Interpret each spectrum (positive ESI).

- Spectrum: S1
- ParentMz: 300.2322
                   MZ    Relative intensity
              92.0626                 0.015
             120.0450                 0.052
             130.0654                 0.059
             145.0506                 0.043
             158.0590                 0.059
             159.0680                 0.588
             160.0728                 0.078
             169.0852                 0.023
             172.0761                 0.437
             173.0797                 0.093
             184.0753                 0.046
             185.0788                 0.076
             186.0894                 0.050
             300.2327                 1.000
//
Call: Tentative composition C20H30NO+. A better scan would help confirm this. (p = 0.90). Eluted at 1003 s.
Candidates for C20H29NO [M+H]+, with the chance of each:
  2-Undecyl-4(1H)-quinolinone, CCCCCCCCCCCc1cc(=O)c2ccccc2[nH]1: 27%
  1-methyl-2-n-decylquinolin-4(1h)-one, CCCCCCCCCCc1cc(=O)c2ccccc2n1C: 6%
  none of these: 67%
Fragment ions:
  120.0450: C7H6NO+ loss of C13H24
  130.0654: C9H8N+ loss of C11H22O
  159.0680: C10H9NO+•
  172.0761: C11H10NO+ loss of C9H20
  300.2327: C20H30NO+ precursor

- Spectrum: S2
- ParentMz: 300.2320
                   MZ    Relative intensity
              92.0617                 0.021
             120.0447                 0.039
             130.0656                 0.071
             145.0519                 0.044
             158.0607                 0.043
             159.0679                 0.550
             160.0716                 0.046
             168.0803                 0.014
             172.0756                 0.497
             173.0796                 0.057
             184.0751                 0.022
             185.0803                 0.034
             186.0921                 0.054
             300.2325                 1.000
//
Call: Tentatively 2-Undecyl-4(1H)-quinolinone, CCCCCCCCCCCc1cc(=O)c2ccccc2[nH]1 or a related isomer (C20H29NO, [M+H]+). (p = 0.58). Eluted at 1003 s.
Candidates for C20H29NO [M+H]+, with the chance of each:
  2-Undecyl-4(1H)-quinolinone, CCCCCCCCCCCc1cc(=O)c2ccccc2[nH]1: 58%
  none of these: 42%
Fragment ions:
  120.0447: C7H6NO+ loss of C13H24
  130.0656: C9H8N+ loss of C11H22O
  158.0607: C10H8NO+ loss of C10H22
  159.0679: C10H9NO+•
  172.0756: C11H10NO+ loss of C9H20
  186.0921: C12H12NO+ loss of C8H18
  300.2325: C20H30NO+ precursor

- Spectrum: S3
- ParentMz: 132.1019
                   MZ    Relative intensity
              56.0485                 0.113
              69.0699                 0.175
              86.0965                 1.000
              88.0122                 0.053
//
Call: Tentatively Isoleucine, CCC(C)C(N)C(=O)O or a related isomer (C6H13NO2, [M+H]+). (p = 0.56). Eluted at 1003 s.
Candidates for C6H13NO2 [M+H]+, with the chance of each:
  Isoleucine, CCC(C)C(N)C(=O)O: 56%
  none of these: 44%
Fragment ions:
  56.0485: C3H6N+ loss of C3H8O2
  69.0699: C5H9+ loss of CH5NO2
  86.0965: C5H12N+ loss of CH2O2

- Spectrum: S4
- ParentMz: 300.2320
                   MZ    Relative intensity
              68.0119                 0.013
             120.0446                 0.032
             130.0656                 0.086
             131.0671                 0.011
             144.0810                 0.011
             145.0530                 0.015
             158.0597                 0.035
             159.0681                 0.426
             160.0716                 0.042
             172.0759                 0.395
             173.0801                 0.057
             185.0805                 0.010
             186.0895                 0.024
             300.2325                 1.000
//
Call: Tentatively 2-Undecyl-4(1H)-quinolinone, CCCCCCCCCCCc1cc(=O)c2ccccc2[nH]1 or a related isomer (C20H29NO, [M+H]+). (p = 0.58). Eluted at 1004 s.
Candidates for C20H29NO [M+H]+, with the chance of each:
  2-Undecyl-4(1H)-quinolinone, CCCCCCCCCCCc1cc(=O)c2ccccc2[nH]1: 58%
  none of these: 42%
Fragment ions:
  120.0446: C7H6NO+ loss of C13H24
  130.0656: C9H8N+ loss of C11H22O
  158.0597: C10H8NO+ loss of C10H22
  159.0681: C10H9NO+•
  172.0759: C11H10NO+ loss of C9H20
  300.2325: C20H30NO+ precursor

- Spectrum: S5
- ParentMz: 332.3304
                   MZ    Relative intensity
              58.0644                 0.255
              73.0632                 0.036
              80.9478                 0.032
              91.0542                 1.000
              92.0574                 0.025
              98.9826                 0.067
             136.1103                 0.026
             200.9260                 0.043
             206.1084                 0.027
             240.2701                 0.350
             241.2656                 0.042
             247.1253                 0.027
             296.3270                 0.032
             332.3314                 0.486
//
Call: [M]+ of C23H42N; probably Benzyl-dimethyl-tetradecylammonium, CCCCCCCCCCCCCC[N+](C)(C)Cc1ccccc1 or a near isomer. A better scan would help confirm this. (p = 0.87). Eluted at 1005 s.
Candidates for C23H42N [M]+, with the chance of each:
  Benzyl-dimethyl-tetradecylammonium, CCCCCCCCCCCCCC[N+](C)(C)Cc1ccccc1: 87%
  none of these: 13%
Fragment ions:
  58.0644: C3H8N+
  91.0542: C7H7+
  332.3314: C23H42N+ precursor

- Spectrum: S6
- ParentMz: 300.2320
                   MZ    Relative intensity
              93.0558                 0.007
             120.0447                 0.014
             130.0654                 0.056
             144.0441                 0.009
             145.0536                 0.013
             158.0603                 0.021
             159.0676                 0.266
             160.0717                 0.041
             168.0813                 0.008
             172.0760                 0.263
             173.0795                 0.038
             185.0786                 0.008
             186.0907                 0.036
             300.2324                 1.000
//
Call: Tentatively 2-Undecyl-4(1H)-quinolinone, CCCCCCCCCCCc1cc(=O)c2ccccc2[nH]1 or a related isomer (C20H29NO, [M+H]+). Likely class: Quinolines and derivatives. (p = 0.58). Eluted at 1005 s.
Candidates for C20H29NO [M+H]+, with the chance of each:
  2-Undecyl-4(1H)-quinolinone, CCCCCCCCCCCc1cc(=O)c2ccccc2[nH]1: 58%
  none of these: 42%
Fragment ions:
  120.0447: C7H6NO+ loss of C13H24
  130.0654: C9H8N+ loss of C11H22O
  158.0603: C10H8NO+ loss of C10H22
  159.0676: C10H9NO+•
  172.0760: C11H10NO+ loss of C9H20
  186.0907: C12H12NO+ loss of C8H18
  300.2324: C20H30NO+ precursor

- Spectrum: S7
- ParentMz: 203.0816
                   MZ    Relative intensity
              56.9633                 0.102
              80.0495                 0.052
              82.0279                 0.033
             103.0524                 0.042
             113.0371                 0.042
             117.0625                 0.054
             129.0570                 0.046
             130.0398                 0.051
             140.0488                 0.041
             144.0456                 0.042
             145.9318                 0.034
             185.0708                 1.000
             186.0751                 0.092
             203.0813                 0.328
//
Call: Likely Vasicinone, O=c1c2ccccc2nc2n1CCC2O (C11H10N2O2, [M+H]+). A better scan would help confirm this. (p = 0.83). Eluted at 1006 s.
Candidates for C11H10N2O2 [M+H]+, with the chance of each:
  Vasicinone, O=c1c2ccccc2nc2n1CCC2O: 83%
  none of these: 17%
Fragment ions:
  80.0495: C5H6N+ loss of C6H5NO2
  140.0488: C10H6N+ loss of CH5NO2
  185.0708: C11H9N2O+ loss of H2O
  203.0813: C11H11N2O2+ precursor

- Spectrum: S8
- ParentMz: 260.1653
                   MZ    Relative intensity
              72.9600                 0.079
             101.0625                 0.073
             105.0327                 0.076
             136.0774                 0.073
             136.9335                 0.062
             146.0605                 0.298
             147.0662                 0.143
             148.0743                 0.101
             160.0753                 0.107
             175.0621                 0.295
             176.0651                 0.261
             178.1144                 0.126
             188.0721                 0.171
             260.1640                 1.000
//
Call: Likely formula C16H21NO2 ([M+H]+, ion C16H22NO2+). Eluted at 1006 s.

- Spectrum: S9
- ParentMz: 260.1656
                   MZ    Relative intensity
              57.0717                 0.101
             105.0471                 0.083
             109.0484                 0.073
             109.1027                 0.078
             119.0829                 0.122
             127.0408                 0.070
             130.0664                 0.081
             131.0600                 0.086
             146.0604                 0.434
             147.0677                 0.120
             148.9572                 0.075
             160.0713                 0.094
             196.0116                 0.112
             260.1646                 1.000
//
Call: Ion formula C16H22NO2+; adduct and structure open. A better scan would help confirm this. Eluted at 1007 s.

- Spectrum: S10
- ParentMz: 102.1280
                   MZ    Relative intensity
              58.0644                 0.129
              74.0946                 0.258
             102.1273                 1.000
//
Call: Tentative composition C6H16N+. A better scan would help confirm this. Eluted at 1008 s.

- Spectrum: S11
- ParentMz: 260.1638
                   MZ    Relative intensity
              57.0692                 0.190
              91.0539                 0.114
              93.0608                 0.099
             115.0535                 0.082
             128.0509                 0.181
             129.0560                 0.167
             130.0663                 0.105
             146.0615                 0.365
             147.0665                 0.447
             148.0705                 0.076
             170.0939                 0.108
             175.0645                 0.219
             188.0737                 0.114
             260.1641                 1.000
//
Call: Ion formula C16H22NO2+; adduct and structure open. A better scan would help confirm this. Eluted at 1009 s.

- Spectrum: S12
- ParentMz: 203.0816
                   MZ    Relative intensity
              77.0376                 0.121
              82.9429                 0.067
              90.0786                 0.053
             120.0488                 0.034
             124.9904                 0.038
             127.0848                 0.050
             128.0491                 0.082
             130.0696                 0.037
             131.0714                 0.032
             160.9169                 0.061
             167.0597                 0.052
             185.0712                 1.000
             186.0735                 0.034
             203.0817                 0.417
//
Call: Likely Vasicinone, O=c1c2ccccc2nc2n1CCC2O (C11H10N2O2, [M+H]+). A better scan would help confirm this. (p = 0.83). Eluted at 1009 s.
Candidates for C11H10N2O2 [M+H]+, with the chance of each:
  Vasicinone, O=c1c2ccccc2nc2n1CCC2O: 83%
  none of these: 17%
Fragment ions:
  128.0491: C9H6N+ loss of C2H5NO2
  167.0597: C11H7N2+ loss of 2 H2O
  185.0712: C11H9N2O+ loss of H2O
  203.0817: C11H11N2O2+ precursor

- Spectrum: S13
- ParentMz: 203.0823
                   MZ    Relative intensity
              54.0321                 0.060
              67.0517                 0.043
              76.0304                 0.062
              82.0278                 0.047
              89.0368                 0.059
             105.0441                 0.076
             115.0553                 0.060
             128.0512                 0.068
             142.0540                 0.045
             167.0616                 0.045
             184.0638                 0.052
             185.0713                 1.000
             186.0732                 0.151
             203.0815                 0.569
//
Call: Likely Vasicinone, O=c1c2ccccc2nc2n1CCC2O (C11H10N2O2, [M+H]+). A better scan would help confirm this. (p = 0.78). Eluted at 1010 s.
Candidates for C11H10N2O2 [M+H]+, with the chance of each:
  Vasicinone, O=c1c2ccccc2nc2n1CCC2O: 78%
  none of these: 22%
Fragment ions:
  105.0441: C6H5N2+ loss of C5H6O2
  115.0553: C9H7+ loss of C2H4N2O2
  185.0713: C11H9N2O+ loss of H2O
  203.0815: C11H11N2O2+ precursor

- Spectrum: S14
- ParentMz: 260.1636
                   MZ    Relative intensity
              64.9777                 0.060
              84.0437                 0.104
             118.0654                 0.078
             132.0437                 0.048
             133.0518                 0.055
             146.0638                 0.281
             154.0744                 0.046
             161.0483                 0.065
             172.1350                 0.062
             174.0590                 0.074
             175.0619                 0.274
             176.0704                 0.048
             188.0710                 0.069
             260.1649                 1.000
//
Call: Ion formula C16H22NO2+; adduct and structure open. A better scan would help confirm this. Eluted at 1010 s.

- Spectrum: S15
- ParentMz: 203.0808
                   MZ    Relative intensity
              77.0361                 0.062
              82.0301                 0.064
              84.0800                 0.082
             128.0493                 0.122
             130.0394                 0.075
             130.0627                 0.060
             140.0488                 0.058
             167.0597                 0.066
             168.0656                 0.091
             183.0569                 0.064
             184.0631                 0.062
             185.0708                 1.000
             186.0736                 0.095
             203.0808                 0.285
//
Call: Likely Vasicinone, O=c1c2ccccc2nc2n1CCC2O (C11H10N2O2, [M+H]+). A better scan would help confirm this. (p = 0.82). Eluted at 1011 s.
Candidates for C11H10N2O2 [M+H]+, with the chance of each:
  Vasicinone, O=c1c2ccccc2nc2n1CCC2O: 82%
  none of these: 18%
Fragment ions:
  128.0493: C9H6N+ loss of C2H5NO2
  140.0488: C10H6N+ loss of CH5NO2
  167.0597: C11H7N2+ loss of 2 H2O
  185.0708: C11H9N2O+ loss of H2O
  203.0808: C11H11N2O2+ precursor

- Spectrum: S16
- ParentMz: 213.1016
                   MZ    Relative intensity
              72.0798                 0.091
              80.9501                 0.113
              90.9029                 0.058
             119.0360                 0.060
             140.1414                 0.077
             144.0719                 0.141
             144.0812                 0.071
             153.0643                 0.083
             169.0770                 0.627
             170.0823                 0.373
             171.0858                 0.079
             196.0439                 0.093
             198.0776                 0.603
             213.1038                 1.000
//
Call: Ion formula C13H13N2O+; adduct and structure open. A better scan would help confirm this. Eluted at 1014 s.

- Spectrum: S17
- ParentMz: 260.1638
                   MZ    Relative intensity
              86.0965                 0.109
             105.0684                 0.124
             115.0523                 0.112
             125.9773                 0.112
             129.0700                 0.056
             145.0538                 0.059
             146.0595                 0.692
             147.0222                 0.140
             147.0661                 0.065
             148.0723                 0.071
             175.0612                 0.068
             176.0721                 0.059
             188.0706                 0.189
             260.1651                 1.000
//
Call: Likely formula C16H21NO2 ([M+H]+, ion C16H22NO2+). (p = 0.82). Eluted at 1014 s.
Candidates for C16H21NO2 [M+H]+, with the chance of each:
  2-heptyl-3-hydroxy-4(1H)-Quinolone, CCCCCCCc1nc2ccccc2c(O)c1O: 22%
  none of these: 78%
Fragment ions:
  86.0965: C5H12N+ loss of C11H10O2
  129.0700: C10H9+ loss of C6H13NO2
  146.0595: C9H8NO+ loss of C7H14O
  188.0706: C11H10NO2+ loss of C5H12
  260.1651: C16H22NO2+ precursor

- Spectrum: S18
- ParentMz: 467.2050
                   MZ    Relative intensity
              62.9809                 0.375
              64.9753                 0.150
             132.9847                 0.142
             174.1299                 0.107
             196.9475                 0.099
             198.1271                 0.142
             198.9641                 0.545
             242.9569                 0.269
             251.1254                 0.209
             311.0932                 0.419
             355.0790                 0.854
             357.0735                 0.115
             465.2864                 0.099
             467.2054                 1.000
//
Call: Tentative composition C25H32NaO7+. A better scan would help confirm this. Eluted at 1015 s.

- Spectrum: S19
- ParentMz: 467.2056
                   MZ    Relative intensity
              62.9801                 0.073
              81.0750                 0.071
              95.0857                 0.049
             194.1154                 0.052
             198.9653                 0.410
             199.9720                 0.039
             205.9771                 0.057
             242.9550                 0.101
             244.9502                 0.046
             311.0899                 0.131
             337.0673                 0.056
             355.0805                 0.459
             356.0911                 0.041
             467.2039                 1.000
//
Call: Tentative composition C25H32NaO7+. A better scan would help confirm this. Eluted at 1016 s.

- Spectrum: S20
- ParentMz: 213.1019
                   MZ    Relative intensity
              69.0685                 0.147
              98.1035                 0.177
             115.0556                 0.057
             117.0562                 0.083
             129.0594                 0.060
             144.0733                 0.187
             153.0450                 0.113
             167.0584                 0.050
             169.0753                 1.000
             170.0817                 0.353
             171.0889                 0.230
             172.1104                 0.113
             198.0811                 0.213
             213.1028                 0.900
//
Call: Likely formula C13H12N2O ([M+H]+, ion C13H13N2O+). Eluted at 1017 s.

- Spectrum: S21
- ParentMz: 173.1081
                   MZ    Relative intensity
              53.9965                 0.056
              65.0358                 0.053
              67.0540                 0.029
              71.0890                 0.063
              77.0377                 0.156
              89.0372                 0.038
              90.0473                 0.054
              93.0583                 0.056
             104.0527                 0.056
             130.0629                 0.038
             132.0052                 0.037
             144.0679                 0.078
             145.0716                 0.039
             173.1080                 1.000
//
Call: Tentative composition C11H13N2+. A better scan would help confirm this. Eluted at 1022 s.

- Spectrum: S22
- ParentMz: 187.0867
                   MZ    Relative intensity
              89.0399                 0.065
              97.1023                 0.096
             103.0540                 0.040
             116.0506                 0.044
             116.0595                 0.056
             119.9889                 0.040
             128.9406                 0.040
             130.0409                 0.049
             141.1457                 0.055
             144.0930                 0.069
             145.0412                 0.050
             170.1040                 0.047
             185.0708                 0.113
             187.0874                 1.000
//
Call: Likely formula C11H10N2O ([M+H]+, ion C11H11N2O+). Eluted at 1022 s.

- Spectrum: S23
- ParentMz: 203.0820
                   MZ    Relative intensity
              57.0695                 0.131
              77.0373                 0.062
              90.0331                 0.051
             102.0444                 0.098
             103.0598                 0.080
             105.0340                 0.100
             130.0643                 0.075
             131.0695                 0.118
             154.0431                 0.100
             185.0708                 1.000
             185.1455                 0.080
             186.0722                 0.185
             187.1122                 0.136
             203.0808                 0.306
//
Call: Likely formula C11H10N2O2 ([M+H]+, ion C11H11N2O2+). (p = 0.89). Eluted at 1023 s.
Candidates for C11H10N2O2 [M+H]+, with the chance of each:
  Vasicinone, O=c1c2ccccc2nc2n1CCC2O: 39%
  none of these: 61%
Fragment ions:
  90.0331: C6H4N+ loss of C5H7NO2
  105.0340: C7H5O+ loss of C4H6N2O
  130.0643: C9H8N+ loss of C2H3NO2
  185.0708: C11H9N2O+ loss of H2O
  203.0808: C11H11N2O2+ precursor

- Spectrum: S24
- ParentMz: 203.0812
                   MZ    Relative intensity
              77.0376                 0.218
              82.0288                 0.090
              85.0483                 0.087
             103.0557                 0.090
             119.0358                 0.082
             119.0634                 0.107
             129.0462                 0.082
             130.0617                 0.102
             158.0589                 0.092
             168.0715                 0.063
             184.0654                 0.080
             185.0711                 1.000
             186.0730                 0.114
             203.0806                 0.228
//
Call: Likely Vasicinone, O=c1c2ccccc2nc2n1CCC2O (C11H10N2O2, [M+H]+). A better scan would help confirm this. (p = 0.81). Eluted at 1023 s.
Candidates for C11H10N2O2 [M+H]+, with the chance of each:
  Vasicinone, O=c1c2ccccc2nc2n1CCC2O: 81%
  none of these: 19%
Fragment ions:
  82.0288: C4H4NO+ loss of C7H7NO
  185.0711: C11H9N2O+ loss of H2O
  203.0806: C11H11N2O2+ precursor

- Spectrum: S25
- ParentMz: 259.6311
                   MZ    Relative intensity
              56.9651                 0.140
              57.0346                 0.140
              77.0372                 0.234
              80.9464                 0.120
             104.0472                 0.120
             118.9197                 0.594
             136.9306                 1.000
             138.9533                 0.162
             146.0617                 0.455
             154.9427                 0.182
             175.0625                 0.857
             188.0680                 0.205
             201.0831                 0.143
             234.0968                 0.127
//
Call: No formula scored well. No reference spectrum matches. Eluted at 1023 s.

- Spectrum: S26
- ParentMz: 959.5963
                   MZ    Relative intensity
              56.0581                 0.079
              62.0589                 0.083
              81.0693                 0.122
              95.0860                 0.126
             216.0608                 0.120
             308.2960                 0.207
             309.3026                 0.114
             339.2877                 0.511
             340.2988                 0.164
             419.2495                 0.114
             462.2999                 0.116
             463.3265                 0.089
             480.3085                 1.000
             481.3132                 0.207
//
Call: Small ions: 95.0860 C7H11+, 81.0693 C6H9+. No formula scored well. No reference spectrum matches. Eluted at 1024 s.

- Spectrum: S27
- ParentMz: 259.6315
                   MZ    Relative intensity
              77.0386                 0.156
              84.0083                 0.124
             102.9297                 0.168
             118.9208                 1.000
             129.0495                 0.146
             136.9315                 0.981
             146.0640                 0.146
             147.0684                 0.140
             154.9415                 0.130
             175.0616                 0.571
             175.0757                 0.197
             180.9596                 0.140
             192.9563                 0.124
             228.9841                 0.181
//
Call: No formula scored well. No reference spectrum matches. Eluted at 1024 s.

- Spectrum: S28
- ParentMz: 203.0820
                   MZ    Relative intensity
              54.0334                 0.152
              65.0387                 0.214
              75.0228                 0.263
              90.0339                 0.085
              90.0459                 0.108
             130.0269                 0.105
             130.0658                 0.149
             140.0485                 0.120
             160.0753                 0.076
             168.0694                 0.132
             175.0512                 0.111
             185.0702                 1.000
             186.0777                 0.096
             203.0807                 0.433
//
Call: Likely Vasicinone, O=c1c2ccccc2nc2n1CCC2O (C11H10N2O2, [M+H]+). (p = 0.87). Eluted at 1024 s.
Candidates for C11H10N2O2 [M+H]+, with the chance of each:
  Vasicinone, O=c1c2ccccc2nc2n1CCC2O: 87%
  4-oxido-2,3-dihydro-1H-pyrrolo[2,1-b]quinazolin-4-ium-9-one, O=c1c2ccccc2[n+]([O-])c2n1CCC2: 4%
  none of these: 9%
Fragment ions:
  54.0334: C3H4N+ loss of C8H7NO2
  65.0387: C5H5+ loss of C6H6N2O2
  90.0339: C6H4N+ loss of C5H7NO2
  90.0459: C7H6+•
  130.0658: C9H8N+ loss of C2H3NO2
  160.0753: C10H10NO+ loss of HNCO
  175.0512: C9H7N2O2+ loss of C2H4
  185.0702: C11H9N2O+ loss of H2O
  203.0807: C11H11N2O2+ precursor

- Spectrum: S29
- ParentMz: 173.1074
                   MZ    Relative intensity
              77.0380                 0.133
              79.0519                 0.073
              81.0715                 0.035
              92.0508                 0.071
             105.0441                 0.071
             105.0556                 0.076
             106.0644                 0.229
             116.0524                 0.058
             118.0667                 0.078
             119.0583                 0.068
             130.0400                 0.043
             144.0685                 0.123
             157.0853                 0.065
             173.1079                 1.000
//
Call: Tentative composition C11H13N2+. Eluted at 1025 s.

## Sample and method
Species: Pseudomonas aeruginosa
Instrument: timsTOF Pro
Sample: time: grown to OD600 about 2; method: reversed-phase C18 LC-MS, ESI positive, timsTOF Pro; material: bacterial cell pellet; extract: methanol; medium: LB medium; strain: isolate ZG8510487
Dataset: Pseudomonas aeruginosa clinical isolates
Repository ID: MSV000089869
